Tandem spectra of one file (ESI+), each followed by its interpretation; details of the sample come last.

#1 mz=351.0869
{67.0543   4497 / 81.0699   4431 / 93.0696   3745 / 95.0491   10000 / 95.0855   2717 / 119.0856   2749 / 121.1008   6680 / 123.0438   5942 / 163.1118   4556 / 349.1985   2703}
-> Composition C20H15O6+; not identified further. This scan alone may not settle the call. Retention time: 223 s.

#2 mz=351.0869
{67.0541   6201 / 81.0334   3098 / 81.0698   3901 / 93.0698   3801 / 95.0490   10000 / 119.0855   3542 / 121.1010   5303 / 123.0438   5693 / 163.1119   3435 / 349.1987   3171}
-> Ion formula probably C20H15O6+. This scan alone may not settle the call. Retention time: 244 s.

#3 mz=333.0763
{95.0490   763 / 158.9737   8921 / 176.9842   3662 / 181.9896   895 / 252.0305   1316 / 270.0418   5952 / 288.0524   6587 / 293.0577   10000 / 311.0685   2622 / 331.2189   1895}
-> Composition C20H13O5+; not identified further. This scan alone may not settle the call. Much of the strong signal is not assigned to this ion. Retention time: 259 s.

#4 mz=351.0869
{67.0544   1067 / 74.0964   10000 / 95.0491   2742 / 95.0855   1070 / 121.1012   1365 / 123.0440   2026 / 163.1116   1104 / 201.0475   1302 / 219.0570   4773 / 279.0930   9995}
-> Ion formula probably C20H15O6+. This scan alone may not settle the call. Much of the strong signal is not assigned to this ion. Retention time: 298 s.

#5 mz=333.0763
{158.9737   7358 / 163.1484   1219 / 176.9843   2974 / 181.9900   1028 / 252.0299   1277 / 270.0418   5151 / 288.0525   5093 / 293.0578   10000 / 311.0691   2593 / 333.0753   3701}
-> Composition C20H13O5+; not identified further. This scan alone may not settle the call. Much of the strong signal is not assigned to this ion. Retention time: 339 s.

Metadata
Species named by the depositors: Alternaria
MS platform: Q Exactive
Study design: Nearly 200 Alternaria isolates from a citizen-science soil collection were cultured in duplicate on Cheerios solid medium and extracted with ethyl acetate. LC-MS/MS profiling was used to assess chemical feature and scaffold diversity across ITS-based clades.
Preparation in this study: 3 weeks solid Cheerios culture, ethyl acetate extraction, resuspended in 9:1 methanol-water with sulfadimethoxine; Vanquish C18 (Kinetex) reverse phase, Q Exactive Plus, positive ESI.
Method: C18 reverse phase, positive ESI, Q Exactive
Extract: ethyl acetate
Project: Chemical and Genetic Fungal Diversity
MassIVE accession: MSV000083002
